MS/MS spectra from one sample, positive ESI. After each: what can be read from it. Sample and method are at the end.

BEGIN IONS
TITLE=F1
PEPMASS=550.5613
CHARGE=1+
95.086 79 C7H11+
97.102 100 C7H13+
109.102 73 C8H13+
111.118 72 C8H15+
113.151 25
125.967 26
149.133 42 C11H17+
181.805 25
206.957 25
239.013 26
377.079 27
458.766 25
473.064 27
499.993 28
511.811 29
END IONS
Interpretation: Ion formula probably C36H72NO2+. RT = 4362 s.
Ranked candidates for C36H68O2 [M+NH4]+: 1-O-(9Z)-octadecenyl (9Z)-octadecenoate, CCCCCCCCC=CCCCCCCCCOC(=O)CCCCCCCC=CCCCCCCCC 0.18; other 0.82

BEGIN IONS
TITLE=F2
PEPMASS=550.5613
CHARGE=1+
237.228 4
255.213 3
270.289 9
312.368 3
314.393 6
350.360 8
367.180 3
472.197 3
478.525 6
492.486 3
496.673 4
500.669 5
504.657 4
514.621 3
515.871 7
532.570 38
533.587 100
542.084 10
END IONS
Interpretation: Ion formula probably C36H72NO2+. A better scan would help confirm this. RT = 4364 s

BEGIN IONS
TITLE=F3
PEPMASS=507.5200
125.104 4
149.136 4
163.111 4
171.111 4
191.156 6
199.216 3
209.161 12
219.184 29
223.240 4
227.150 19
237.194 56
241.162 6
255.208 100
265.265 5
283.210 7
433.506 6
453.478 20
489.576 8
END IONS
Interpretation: Ion formula probably C34H67O2+. A better scan would help confirm this. Some main peaks are unassigned, so the spectrum may be mixed. RT = 4369 s

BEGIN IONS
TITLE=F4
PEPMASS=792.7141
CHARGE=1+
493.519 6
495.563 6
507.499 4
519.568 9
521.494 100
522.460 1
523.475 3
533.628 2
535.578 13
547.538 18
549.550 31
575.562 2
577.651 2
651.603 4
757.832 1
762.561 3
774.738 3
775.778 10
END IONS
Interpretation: Ion formula probably C49H94NO6+. RT = 4373 s

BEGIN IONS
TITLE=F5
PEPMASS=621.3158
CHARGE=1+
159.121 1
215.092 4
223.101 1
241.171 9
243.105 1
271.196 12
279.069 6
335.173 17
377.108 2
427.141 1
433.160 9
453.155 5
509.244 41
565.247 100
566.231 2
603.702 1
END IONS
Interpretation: Composition C33H51O7P2+; not identified further. A better scan would help confirm this. RT = 4377 s

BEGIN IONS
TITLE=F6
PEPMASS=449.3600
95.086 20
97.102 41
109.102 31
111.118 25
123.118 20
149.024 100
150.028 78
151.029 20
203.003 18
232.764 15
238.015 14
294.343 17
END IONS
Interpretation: Low-mass fragments fit 123.118 C9H15+, 111.118 C8H15+, 109.102 C8H13+, 97.102 C7H13+, 95.086 C7H11+. No confident formula. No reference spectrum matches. RT = 4389 s

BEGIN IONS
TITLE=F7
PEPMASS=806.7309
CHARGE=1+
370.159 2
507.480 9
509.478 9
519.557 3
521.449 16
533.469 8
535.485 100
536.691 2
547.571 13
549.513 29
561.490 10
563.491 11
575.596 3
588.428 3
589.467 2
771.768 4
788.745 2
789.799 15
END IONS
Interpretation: Composition C50H96NO6+; not identified further. RT = 4393 s

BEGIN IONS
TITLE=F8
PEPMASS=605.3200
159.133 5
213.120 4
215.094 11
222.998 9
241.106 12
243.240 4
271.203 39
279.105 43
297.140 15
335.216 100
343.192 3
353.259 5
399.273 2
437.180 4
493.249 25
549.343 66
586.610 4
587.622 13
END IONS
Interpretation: Composition C33H51O6P2+; not identified further. A better scan would help confirm this. RT = 4403 s

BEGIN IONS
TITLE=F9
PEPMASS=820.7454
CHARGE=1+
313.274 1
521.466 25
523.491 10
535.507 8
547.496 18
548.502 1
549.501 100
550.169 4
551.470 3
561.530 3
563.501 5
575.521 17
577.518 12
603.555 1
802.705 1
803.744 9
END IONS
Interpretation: Composition C51H98NO6+; not identified further. RT = 4409 s

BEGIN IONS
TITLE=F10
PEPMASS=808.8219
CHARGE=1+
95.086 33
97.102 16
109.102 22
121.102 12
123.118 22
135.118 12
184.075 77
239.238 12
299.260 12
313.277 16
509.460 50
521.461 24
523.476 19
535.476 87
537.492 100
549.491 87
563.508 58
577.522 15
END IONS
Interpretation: Low-mass fragments fit 135.118 C10H15+, 123.118 C9H15+, 121.102 C9H13+, 109.102 C8H13+, 97.102 C7H13+, 95.086 C7H11+. No confident formula. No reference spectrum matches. RT = 4413 s

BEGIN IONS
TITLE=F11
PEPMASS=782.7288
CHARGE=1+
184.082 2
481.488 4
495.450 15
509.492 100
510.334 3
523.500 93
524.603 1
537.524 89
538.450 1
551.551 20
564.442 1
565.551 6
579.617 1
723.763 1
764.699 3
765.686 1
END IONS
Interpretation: Ion formula probably C48H96NO6+. RT = 4419 s

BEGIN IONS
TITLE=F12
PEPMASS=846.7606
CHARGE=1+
521.530 2
523.495 5
547.493 29
549.513 24
551.507 3
561.605 5
573.544 21
575.546 100 C38H71O3+
577.643 6
589.510 2
593.416 3
594.425 3
595.252 2
601.493 7
603.541 6 C39H71O4+
811.763 5
828.869 4
829.783 24
END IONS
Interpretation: Ion formula probably C53H100NO6+. RT = 4421 s

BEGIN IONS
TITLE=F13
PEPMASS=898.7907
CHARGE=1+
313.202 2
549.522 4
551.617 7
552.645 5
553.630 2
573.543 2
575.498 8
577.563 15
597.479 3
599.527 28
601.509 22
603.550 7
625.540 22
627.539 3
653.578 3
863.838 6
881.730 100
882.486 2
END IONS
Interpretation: Ion formula probably C57H104NO6+. A better scan would help confirm this. RT = 4428 s

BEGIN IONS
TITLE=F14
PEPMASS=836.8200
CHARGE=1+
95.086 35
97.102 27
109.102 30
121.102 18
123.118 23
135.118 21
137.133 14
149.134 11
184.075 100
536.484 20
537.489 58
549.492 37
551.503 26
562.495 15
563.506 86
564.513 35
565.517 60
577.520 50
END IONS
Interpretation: Low-mass fragments fit 149.134 C11H17+, 137.133 C10H17+, 135.118 C10H15+, 123.118 C9H15+, 121.102 C9H13+, 109.102 C8H13+, 97.102 C7H13+, 95.086 C7H11+. No confident formula. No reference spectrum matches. RT = 4434 s

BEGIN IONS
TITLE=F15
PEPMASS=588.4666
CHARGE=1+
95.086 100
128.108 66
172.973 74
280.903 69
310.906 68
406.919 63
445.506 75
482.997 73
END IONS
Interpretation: Ion formula probably C36H62NO5+. A better scan would help confirm this. RT = 4437 s

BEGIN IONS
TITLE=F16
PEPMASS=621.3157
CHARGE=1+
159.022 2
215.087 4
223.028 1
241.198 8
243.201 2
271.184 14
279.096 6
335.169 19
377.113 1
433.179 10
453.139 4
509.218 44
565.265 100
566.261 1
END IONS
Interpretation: Composition C33H51O7P2+; not identified further. A better scan would help confirm this. RT = 4441 s

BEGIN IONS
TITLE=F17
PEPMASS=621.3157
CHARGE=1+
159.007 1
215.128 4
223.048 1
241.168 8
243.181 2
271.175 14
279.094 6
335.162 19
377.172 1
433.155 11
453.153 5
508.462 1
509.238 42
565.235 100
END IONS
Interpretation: Composition C33H51O7P2+; not identified further. A better scan would help confirm this. RT = 4441 s

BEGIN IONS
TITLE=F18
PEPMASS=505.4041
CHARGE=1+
94.923 28
95.086 53 C7H11+
97.102 100 C7H13+
108.045 89 C6H6NO+
109.101 55 C8H13+
111.117 42 C8H15+
123.118 63 C9H15+
125.135 32
201.821 30
284.294 53
326.967 28
337.652 26
365.188 33
END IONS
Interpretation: Ion formula probably C30H53N2O4+. A better scan would help confirm this. RT = 4441 s

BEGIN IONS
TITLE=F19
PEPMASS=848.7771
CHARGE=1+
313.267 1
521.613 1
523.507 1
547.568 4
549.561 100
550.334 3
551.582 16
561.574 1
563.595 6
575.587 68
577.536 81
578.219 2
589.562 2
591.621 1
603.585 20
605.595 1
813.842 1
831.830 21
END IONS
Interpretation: Composition C53H102NO6+; not identified further. A better scan would help confirm this. RT = 4444 s

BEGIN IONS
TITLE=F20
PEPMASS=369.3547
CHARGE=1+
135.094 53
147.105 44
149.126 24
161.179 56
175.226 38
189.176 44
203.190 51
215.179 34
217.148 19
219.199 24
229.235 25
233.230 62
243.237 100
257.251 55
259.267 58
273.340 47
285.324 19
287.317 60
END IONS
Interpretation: Composition C27H45+; not identified further. A better scan would help confirm this. Some main peaks are unassigned, so the spectrum may be mixed. RT = 4449 s

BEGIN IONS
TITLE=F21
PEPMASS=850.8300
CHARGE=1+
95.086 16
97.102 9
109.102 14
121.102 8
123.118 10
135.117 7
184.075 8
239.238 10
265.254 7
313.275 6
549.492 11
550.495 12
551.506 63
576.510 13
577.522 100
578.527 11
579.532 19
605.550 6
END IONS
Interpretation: Ion formula probably C54H108NO5+. A better scan would help confirm this. RT = 4454 s

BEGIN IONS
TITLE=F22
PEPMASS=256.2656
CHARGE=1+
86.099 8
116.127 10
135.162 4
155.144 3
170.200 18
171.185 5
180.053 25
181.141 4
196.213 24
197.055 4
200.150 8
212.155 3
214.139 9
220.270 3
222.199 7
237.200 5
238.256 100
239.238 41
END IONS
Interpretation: Ion formula probably C16H34NO+. RT = 4466 s

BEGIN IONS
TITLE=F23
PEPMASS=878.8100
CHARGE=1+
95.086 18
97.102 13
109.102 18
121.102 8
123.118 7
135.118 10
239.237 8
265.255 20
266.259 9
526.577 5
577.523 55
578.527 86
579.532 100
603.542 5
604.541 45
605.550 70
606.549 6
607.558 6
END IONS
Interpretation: Low-mass fragments fit 135.118 C10H15+, 123.118 C9H15+, 121.102 C9H13+, 109.102 C8H13+, 97.102 C7H13+, 95.086 C7H11+. No confident formula. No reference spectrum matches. RT = 4482 s

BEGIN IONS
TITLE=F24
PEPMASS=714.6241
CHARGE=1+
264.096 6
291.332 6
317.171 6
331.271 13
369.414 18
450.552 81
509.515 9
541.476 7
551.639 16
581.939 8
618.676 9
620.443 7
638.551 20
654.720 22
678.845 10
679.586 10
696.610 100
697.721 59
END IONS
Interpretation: Ion formula probably C49H80NO2+. RT = 4492 s

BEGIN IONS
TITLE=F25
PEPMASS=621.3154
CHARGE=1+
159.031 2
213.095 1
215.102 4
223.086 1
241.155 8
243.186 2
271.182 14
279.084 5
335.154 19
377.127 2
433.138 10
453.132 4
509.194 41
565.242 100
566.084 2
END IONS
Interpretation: Composition C33H51O7P2+; not identified further. A better scan would help confirm this. Some main peaks are unassigned, so the spectrum may be mixed. RT = 4504 s

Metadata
Organism: Mus musculus
MS platform: LTQ Orbitrap Velos
Preparation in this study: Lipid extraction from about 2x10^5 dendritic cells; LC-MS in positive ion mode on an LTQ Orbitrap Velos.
Run details: treatment: West Nile virus wild type (WNV-NY); material: dendritic cells; time: 8 h; method: lipidomics, positive mode, LTQ Orbitrap Velos
Title: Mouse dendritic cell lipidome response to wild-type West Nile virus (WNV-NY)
